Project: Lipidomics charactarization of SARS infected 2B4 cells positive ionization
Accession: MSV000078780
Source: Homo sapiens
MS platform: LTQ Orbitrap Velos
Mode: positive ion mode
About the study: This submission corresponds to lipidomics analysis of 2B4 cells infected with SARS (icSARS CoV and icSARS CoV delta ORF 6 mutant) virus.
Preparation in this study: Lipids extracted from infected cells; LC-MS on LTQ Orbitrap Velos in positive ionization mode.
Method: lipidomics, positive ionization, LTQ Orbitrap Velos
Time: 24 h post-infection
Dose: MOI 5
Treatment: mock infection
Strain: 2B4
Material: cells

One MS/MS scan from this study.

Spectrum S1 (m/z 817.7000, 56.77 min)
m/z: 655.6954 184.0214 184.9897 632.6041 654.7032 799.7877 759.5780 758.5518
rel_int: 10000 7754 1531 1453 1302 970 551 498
Tentatively the lipid SM 42:1;O2 (C47H95N2O6P, [M+H]+). What was isolated is the M+2 isotope of that ion. Confidence 0.51.
